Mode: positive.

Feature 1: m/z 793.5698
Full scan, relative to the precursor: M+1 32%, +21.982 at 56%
71.0854(383) <C5H11+>
81.0698(379) <C6H9+>
83.0853(300) <C6H11+>
90.0978(230)
95.0852(370) <C7H11+>
97.1011(290) <C7H13+>
222.7468(276)
224.7619(286)
281.7147(276)
333.8259(264)
355.1463(347)
605.5467(999) <C34H73N2O6+ (loss of C7H9O4P)>
Call: A weak lead: PS 35:1, C41H78NO10P, [M+NH4]+. (p = 0.50). tR 1026 s.

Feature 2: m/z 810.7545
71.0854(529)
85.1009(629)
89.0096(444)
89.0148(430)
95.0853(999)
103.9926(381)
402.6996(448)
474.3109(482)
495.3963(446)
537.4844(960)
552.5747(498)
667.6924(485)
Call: The ion is C50H100NO6+. The spectrum may be mixed. tR 1027 s.

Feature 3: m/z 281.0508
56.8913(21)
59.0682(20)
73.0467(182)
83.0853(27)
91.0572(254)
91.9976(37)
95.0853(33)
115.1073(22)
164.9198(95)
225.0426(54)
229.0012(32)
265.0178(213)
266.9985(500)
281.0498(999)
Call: Reads as siloxane background ion. (p = 0.95). tR 1027 s.

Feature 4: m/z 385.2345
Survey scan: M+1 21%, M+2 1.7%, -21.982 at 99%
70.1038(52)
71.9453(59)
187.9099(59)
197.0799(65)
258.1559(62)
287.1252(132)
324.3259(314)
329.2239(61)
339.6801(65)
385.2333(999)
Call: Tentative composition C22H34NaO4+. A better scan would help confirm this. tR 1029 s.

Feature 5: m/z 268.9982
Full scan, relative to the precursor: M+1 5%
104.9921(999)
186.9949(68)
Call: Likely salt cluster ion: C6H9O6Na4+. (p = 0.97). tR 1029 s.

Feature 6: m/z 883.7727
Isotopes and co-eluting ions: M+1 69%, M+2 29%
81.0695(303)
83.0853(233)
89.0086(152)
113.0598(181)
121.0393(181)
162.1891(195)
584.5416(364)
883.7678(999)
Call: The ion is C55H104NaO6+. This ion alone may not settle the call. tR 1030 s.

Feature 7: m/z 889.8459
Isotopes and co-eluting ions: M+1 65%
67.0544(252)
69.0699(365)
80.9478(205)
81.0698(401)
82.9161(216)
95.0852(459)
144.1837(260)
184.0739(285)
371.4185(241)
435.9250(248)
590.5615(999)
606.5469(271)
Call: Small ions: 95.0852 C7H11+, 81.0698 C6H9+, 69.0699 C5H9+, 67.0544 C5H7+. No formula scored well. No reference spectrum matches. tR 1030 s.

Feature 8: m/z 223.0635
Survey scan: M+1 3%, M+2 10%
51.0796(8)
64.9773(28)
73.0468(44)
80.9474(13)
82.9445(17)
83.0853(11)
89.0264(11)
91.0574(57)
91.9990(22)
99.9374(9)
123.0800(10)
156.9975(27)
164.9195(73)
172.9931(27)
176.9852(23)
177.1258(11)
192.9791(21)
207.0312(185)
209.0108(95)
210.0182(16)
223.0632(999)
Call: Reads as siloxane background ion. (p = 0.95). tR 1031 s.

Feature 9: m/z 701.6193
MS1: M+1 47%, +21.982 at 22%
105.0696(176) <C8H9+>
117.0698(93) <C9H9+>
122.0967(44) <C8H12N+>
131.0854(163) <C10H11+>
145.1015(55) <C11H13+>
159.1160(42) <C12H15+>
173.1321(40) <C13H17+>
355.2994(137) <C25H39O+>
384.3253(999) <C26H42NO+>
401.3519(416) <C26H45N2O+>
665.5923(72)
Call: Tentative composition C44H81N2O4+. Likely class: Fatty Acyls. (p = 0.67). tR 1032 s.
Possible structures for C44H80N2O4 [M+H]+ (probability): CCCCCCC(O)CCCCCCCCCCC(=O)NCc1cccc(CNC(=O)CCCCCCCCCCC(O)CCCCCC)c1, p=47%; not listed, p=53%

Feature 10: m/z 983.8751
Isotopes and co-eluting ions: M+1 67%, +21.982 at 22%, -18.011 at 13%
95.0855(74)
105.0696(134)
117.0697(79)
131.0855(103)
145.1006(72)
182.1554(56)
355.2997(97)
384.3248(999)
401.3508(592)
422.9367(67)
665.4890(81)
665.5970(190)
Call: Small ions: 145.1006 C11H13+, 131.0855 C10H11+, 117.0697 C9H9+, 105.0696 C8H9+, 95.0855 C7H11+. No formula scored well. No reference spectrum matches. tR 1033 s.

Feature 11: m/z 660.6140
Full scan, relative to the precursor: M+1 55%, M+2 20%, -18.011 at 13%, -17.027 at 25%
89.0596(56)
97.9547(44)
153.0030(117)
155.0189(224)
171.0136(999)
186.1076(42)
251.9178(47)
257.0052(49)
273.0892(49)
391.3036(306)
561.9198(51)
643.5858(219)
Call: Mass differences fit NH3 to 643.5858. Small ions: 89.0596 C4H9O2+. No formula scored well. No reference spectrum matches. tR 1033 s.

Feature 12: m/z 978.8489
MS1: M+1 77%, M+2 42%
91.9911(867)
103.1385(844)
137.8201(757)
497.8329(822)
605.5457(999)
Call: Tentative composition C63H112NO6+. Some main peaks are unassigned, so the spectrum may be mixed. tR 1033 s.

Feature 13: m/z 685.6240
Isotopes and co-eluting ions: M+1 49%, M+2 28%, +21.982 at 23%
105.0697(524) <C8H9+>
131.0856(112) <C10H11+>
145.1015(42) <C11H13+>
171.0143(65)
322.8384(49)
348.6585(51)
384.3241(423) <C26H42NO+>
386.3404(999) <C26H44NO+>
401.3523(91) <C26H45N2O+>
403.3661(148) <C26H47N2O+>
588.8580(47)
Call: Tentative composition C44H81N2O3+. (p = 0.67). tR 1035 s.
Possible structures for C44H80N2O3 [M+H]+ (probability): CCCCCCCCCCCCCCCCCC(=O)NCc1cccc(CNC(=O)CCCCCCCCCCC(O)CCCCCC)c1, p=15%; CCCCCCCCCCCCCCCCCC(=O)NCc1ccc(CNC(=O)CCCCCCCCCCC(O)CCCCCC)cc1 (in silico), p=4%; not listed, p=81%

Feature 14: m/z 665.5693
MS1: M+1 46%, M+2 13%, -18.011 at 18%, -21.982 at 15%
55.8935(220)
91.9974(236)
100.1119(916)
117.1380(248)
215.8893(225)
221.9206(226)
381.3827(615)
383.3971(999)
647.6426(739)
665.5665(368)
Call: Small ions: 117.1380 C6H17N2+, 100.1119 C6H14N+. No formula scored well. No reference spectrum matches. tR 1035 s.

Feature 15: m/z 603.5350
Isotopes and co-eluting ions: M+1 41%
55.0542(310) <C4H7+>
57.0701(376) <C4H9+>
67.0542(473) <C5H7+>
69.0699(739) <C5H9+>
81.0697(999) <C6H9+>
83.0854(730) <C6H11+>
95.0854(848) <C7H11+>
97.1011(703) <C7H13+>
109.1009(602) <C8H13+>
121.1008(419) <C9H13+>
123.1668(280)
135.1171(362) <C10H15+>
220.2675(331)
345.9429(336)
356.2768(314)
480.0630(372)
603.5334(819) <C39H71O4+ (precursor)>
Call: Ion C39H71O4+, likely [M+H-H2O]+ of C39H72O5; structure open. Likely class: Glycerolipids. (p = 0.89). tR 1035 s.

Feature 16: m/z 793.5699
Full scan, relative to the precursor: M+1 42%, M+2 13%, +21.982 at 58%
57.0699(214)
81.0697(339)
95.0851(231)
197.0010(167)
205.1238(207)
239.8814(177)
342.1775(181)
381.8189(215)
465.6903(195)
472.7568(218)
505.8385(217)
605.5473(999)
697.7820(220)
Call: Small ions: 95.0851 C7H11+, 81.0697 C6H9+, 57.0699 C4H9+. No formula scored well. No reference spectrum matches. tR 1036 s.

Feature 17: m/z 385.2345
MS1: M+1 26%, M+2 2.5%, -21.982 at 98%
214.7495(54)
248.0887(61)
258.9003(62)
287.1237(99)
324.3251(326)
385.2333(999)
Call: Tentative composition C22H34NaO4+. tR 1036 s.

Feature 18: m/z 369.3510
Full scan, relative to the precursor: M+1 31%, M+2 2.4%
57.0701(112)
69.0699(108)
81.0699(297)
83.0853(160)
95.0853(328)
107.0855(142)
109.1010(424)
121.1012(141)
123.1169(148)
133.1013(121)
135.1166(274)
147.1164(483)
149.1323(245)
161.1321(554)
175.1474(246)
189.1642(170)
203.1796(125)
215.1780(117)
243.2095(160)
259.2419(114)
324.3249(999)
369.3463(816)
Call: Small ions: 161.1321 C12H17+, 149.1323 C11H17+, 147.1164 C11H15+, 135.1166 C10H15+, 133.1013 C10H13+, 123.1169 C9H15+, 121.1012 C9H13+, 109.1010 C8H13+, 107.0855 C8H11+, 95.0853 C7H11+, 83.0853 C6H11+, 81.0699 C6H9+, 69.0699 C5H9+, 57.0701 C4H9+. No formula scored well. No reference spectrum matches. tR 1037 s.

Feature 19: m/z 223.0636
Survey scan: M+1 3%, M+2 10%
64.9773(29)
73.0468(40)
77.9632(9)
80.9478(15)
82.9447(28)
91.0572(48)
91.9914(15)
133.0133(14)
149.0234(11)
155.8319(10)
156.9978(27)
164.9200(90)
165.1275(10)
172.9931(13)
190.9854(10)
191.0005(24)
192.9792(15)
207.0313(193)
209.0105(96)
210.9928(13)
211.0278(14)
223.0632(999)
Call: Reads as siloxane background ion. (p = 0.95). tR 1038 s.

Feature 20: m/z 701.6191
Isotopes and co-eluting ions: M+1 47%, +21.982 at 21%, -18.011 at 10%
105.0697(207) <C8H9+>
110.9149(41)
117.0695(163) <C9H9+>
131.0852(176) <C10H11+>
145.1011(110) <C11H13+>
355.2988(140) <C25H39O+>
367.2979(45) <C26H39O+>
384.3251(999) <C26H42NO+>
401.3518(396) <C26H45N2O+>
665.5945(93) <C44H77N2O2+ (loss of 2 H2O)>
Call: Tentative composition C44H81N2O4+. Likely class: Fatty Acyls. (p = 0.67). tR 1039 s.
Possible structures for C44H80N2O4 [M+H]+ (probability): CCCCCCC(O)CCCCCCCCCCC(=O)NCc1cccc(CNC(=O)CCCCCCCCCCC(O)CCCCCC)c1, p=46%; not listed, p=54%

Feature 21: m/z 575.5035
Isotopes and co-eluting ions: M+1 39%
69.0697(556) <C5H9+>
81.0696(677) <C6H9+>
83.0857(432) <C6H11+>
95.0854(999) <C7H11+>
107.0858(442) <C8H11+>
121.1017(651) <C9H13+>
149.1321(470) <C11H17+>
356.3626(365)
387.9934(319)
391.7369(444)
436.0417(384)
473.2151(420)
493.3016(420)
496.3178(348)
Call: Tentative composition C37H67O4+. (p = 0.81). tR 1039 s.

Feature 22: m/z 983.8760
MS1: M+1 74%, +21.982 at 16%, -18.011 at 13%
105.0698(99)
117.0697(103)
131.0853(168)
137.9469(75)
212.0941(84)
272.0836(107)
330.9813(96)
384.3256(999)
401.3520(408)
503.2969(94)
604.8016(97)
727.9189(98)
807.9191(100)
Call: Small ions: 131.0853 C10H11+, 117.0697 C9H9+, 105.0698 C8H9+. No formula scored well. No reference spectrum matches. tR 1040 s.

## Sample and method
Source: Homo sapiens
Acquired on: Thermo Q Exactive Orbitrap
Preparation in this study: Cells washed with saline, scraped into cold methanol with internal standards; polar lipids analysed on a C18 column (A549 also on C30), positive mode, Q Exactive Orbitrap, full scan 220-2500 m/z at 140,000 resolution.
Strain: A549
Method: reversed phase C18, positive mode
Genotype: wild type
Time: 24 hours
Material: lung cancer cells
Treatment: 13C3 serine tracer
Data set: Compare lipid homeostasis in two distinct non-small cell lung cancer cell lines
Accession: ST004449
